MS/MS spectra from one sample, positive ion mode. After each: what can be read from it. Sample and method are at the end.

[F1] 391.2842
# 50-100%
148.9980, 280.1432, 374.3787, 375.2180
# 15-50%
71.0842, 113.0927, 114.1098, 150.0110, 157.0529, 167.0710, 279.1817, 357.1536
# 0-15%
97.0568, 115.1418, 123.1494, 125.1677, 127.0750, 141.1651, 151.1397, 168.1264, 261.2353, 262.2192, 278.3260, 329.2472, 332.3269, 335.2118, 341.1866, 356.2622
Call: Tentative composition C24H39O4+. Some main peaks are unassigned, so the spectrum may be mixed. Retention 769 s.

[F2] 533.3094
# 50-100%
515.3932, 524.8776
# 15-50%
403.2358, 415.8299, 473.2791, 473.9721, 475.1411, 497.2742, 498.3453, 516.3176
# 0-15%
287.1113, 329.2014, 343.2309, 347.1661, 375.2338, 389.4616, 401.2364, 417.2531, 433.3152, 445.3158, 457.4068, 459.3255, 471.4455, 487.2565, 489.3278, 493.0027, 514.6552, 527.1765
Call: Tentative composition C28H46NaO8+. A better scan would help confirm this. Retention 802 s.

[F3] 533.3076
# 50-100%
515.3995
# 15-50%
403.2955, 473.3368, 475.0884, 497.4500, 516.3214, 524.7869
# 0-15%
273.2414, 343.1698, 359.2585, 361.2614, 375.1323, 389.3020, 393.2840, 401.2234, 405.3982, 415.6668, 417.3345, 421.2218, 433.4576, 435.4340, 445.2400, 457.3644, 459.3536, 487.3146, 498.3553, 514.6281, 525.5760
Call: Tentative composition C28H46NaO8+. A better scan would help confirm this. Retention 767 s.

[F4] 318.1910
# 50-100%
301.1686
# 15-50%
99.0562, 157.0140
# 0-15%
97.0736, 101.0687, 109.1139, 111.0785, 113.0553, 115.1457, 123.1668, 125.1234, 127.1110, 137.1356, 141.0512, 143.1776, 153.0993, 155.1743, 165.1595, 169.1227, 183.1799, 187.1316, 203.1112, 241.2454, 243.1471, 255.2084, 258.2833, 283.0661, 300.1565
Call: Composition C15H28NO6+; not identified further. A better scan would help confirm this. Retention 825 s.

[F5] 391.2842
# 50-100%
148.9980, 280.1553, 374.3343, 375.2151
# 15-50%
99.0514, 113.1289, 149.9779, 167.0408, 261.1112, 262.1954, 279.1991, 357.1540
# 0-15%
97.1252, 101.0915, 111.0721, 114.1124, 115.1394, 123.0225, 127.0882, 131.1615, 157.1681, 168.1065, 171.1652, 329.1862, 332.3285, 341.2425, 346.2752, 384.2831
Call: Tentative composition C24H39O4+. Some main peaks are unassigned, so the spectrum may be mixed. Retention 817 s.

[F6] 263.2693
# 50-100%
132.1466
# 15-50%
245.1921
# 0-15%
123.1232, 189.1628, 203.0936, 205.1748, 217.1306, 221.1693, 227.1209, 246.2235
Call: Tentative composition C14H35N2O2+. A better scan would help confirm this. Some main peaks are unassigned, so the spectrum may be mixed. Retention 826 s.

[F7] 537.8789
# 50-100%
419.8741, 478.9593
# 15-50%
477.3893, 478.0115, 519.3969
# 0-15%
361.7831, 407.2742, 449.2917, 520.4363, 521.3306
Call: Tentative composition C21H10BrKNO5S2+. A better scan would help confirm this. Retention 789 s.

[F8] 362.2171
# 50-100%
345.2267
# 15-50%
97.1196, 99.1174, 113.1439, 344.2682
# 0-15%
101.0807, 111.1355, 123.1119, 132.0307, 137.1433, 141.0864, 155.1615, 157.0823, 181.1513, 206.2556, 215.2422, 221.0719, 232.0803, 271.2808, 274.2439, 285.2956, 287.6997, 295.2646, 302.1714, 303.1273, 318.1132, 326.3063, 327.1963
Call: Composition C17H32NO7+; not identified further. A better scan would help confirm this. Retention 822 s.

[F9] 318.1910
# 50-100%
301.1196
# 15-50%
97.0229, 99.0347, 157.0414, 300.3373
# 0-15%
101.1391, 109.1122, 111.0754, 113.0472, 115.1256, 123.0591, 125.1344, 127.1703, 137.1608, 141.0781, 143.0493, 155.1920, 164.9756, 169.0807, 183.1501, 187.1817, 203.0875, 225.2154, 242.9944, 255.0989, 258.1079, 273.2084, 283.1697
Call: Composition C15H28NO6+; not identified further. A better scan would help confirm this. Some main peaks are unassigned, so the spectrum may be mixed. Retention 783 s.

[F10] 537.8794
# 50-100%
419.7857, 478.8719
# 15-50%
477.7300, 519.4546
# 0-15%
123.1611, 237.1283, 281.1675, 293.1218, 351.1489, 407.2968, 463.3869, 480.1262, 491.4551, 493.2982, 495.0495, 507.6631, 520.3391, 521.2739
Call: Likely inorganic or metal-containing ion. A better scan would help confirm this. Retention 821 s.

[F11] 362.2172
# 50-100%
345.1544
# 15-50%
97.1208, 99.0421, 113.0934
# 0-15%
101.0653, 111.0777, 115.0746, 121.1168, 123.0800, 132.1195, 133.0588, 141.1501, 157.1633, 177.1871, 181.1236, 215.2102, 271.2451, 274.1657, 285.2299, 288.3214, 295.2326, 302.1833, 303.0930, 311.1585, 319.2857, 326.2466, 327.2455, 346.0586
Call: Composition C17H32NO7+; not identified further. A better scan would help confirm this. Retention 780 s.

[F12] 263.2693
# 50-100%
132.1384 [C7H18NO+]
# 0-15%
95.0855, 104.9922, 109.0653, 109.1012, 111.0440, 113.0592, 121.1008, 123.0804, 123.1173, 137.0958, 146.1537, 151.0752, 151.1124, 161.1328, 175.1122, 203.1062, 203.1445, 205.0856, 205.1216, 217.1220, 217.1589, 221.1163, 227.1431, 245.1178, 245.1538, 245.1903, 245.2269
Call: Tentative composition C14H35N2O2+. Retention 783 s.

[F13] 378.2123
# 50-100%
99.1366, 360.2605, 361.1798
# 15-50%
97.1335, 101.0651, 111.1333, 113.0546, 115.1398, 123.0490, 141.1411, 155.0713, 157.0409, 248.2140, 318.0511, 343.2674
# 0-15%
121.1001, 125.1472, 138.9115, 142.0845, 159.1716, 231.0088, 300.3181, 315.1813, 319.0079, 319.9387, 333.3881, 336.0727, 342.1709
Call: Tentative composition C17H32NO8+. A better scan would help confirm this. Retention 808 s.

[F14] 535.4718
# 50-100%
535.4721 [precursor]
# 15-50%
95.0853 [C7H11+], 97.1010 [C7H13+], 109.1011 [C8H13+], 121.1012 [C9H13+], 123.1169 [C9H15+], 135.1170 [C10H15+], 209.1901 [C14H25O+]
# 0-15%
93.0697 [C7H9+], 97.0645 [C6H9O+], 99.0805 [C6H11O+], 107.0855 [C8H11+], 111.0805 [C7H11O+], 111.1168 [C8H15+], 125.1325 [C9H17+], 137.1327 [C10H17+], 139.1119, 149.1326 [C11H17+], 151.1482 [C11H19+], 153.1277 [C10H17O+], 191.1798 [C14H23+], 235.2419 [C17H31+], 253.2531 [C17H33O+], 302.9091, 320.9202, 358.8436, 417.8575, 476.8708
Call: Tentative composition C34H63O4+. Retention 824 s.

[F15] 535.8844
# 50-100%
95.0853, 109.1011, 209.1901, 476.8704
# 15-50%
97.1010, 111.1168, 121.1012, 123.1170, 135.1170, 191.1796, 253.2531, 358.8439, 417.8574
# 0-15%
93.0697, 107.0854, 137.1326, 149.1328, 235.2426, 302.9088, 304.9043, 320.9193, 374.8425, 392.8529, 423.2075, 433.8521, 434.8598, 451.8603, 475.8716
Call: Likely inorganic or metal-containing ion. A better scan would help confirm this. Retention 813 s.

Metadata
Instrument: LTQ Velos ETD
Study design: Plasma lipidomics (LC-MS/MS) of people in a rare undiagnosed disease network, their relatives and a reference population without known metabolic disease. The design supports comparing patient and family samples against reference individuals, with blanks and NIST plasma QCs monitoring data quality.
Run type: pooled QC
Method: LC-MS/MS lipidomics positive mode
Study: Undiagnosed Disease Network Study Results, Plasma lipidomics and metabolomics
